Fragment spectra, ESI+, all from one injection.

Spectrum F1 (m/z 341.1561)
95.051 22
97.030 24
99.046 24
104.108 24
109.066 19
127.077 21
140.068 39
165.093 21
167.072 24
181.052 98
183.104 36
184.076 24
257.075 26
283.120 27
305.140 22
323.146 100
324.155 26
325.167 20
Precursor loses H2O to 323.146. Elutes at 96 s.

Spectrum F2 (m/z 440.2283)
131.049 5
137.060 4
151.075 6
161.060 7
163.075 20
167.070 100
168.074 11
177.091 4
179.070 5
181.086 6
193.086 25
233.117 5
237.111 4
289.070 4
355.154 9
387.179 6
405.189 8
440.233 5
Tentatively 5,5'-Dimethoxysecoisolariciresinol, COc1cc(CC(CO)C(CO)Cc2cc(OC)c(O)c(OC)c2)cc(OC)c1O (C22H30O8, [M+NH4]+). Class: Dibenzylbutane lignans. Confidence 0.53. Elutes at 167 s.
Ranked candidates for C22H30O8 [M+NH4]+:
5,5'-Dimethoxysecoisolariciresinol, COc1cc(CC(CO)C(CO)Cc2cc(OC)c(O)c(OC)c2)cc(OC)c1O (53%)
something else (47%)

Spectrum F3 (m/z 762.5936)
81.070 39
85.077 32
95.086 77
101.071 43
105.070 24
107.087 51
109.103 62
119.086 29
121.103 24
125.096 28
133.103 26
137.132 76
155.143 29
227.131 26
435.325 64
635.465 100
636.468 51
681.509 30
By mass alone: 155.143 C10H19O+, 137.132 C10H17+, 119.086 C9H11+, 105.070 C8H9+, 101.071 C4H9N2O+, 95.086 C7H11+, 85.077 C4H9N2+, 81.070 C6H9+. Elutes at 363 s.

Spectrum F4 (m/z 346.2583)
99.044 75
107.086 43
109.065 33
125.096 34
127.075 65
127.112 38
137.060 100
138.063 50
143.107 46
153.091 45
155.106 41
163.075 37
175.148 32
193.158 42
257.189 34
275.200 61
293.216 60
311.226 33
Ion C18H36NO5+, likely [M+NH4]+ of C18H32O5; structure open. Confidence 0.87. Elutes at 179 s.

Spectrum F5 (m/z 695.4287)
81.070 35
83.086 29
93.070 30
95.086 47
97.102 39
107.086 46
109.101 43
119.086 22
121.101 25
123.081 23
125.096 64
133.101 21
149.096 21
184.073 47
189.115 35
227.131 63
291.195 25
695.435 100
By mass alone: 119.086 C9H11+, 109.101 C8H13+, 107.086 C8H11+, 97.102 C7H13+, 95.086 C7H11+, 93.070 C7H9+, 83.086 C6H11+, 81.070 C6H9+. Elutes at 322 s.

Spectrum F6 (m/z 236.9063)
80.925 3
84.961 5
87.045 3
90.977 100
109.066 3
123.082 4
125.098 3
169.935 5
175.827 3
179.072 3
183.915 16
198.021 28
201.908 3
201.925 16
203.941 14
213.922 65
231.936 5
Likely inorganic or metal-containing ion. Confidence 0.80. Elutes at 512 s.

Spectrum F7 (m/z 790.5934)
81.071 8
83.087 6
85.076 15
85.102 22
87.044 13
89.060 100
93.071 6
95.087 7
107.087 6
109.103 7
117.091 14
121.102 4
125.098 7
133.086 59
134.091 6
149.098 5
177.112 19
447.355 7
By mass alone: 117.091 C6H13O2+, 89.060 C4H9O2+, 87.044 C4H7O2+, 85.102 C6H13+, 85.076 C4H9N2+. Elutes at 362 s.

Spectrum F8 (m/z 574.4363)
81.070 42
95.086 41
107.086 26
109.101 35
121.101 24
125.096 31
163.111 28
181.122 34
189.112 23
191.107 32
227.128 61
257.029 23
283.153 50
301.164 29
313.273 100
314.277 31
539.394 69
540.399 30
By mass alone: 109.101 C8H13+, 107.086 C8H11+, 95.086 C7H11+, 81.070 C6H9+. Elutes at 351 s.

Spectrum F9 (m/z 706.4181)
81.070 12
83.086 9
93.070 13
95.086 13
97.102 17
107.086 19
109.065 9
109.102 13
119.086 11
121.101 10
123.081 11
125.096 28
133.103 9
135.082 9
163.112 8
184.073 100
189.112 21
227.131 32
By mass alone: 119.086 C9H11+, 109.102 C8H13+, 107.086 C8H11+, 97.102 C7H13+, 95.086 C7H11+, 93.070 C7H9+, 83.086 C6H11+, 81.070 C6H9+. Elutes at 291 s.

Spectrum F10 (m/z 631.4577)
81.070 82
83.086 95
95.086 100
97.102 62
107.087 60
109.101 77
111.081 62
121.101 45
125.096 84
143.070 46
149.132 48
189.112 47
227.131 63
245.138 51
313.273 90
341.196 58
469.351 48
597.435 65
By mass alone: 149.132 C11H17+, 143.070 C7H11O3+, 111.081 C7H11O+, 109.101 C8H13+, 97.102 C7H13+, 95.086 C7H11+, 83.086 C6H11+, 81.070 C6H9+. Elutes at 355 s.

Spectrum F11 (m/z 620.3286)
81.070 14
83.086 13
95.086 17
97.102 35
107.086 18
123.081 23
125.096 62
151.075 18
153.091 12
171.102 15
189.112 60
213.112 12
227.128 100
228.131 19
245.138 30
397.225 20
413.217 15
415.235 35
Tentative formulas, best first: C33H47N3NaO7+ 0.26. By mass alone: 171.102 C9H15O3+, 107.086 C8H11+, 97.102 C7H13+, 95.086 C7H11+, 83.086 C6H11+, 81.070 C6H9+. Elutes at 265 s.

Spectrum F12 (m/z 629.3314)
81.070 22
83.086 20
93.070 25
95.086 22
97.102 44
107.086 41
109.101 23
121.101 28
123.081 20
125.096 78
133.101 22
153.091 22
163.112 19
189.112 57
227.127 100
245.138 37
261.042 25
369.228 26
Tentative formulas, best first: C35H49O10+ 0.71. If right, neutral C35H48O10, [M+H]+. Under C35H49O10+: peaks explained: 227.127 C12H19O4+, 189.112 C9H17O4+, 107.086 C8H11+, 97.102 C7H13+. Elutes at 287 s.

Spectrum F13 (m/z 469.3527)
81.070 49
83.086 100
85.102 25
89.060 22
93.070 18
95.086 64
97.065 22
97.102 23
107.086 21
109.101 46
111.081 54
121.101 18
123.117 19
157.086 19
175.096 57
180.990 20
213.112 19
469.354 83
Fragment formulas: 175.096 C8H15O4+, 111.081 C7H11O+, 109.101 C8H13+, 95.086 C7H11+, 83.086 C6H11+, 81.070 C6H9+. Tentative composition C27H49O6+. Confidence 0.88. Elutes at 349 s.

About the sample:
Listed for the study as a whole: Homo sapiens, environmental samples
Acquired on: Orbitrap (Q-Exactive)
Study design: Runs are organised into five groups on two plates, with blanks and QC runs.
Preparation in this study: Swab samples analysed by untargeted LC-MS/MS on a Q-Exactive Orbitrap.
Run details: material: swab
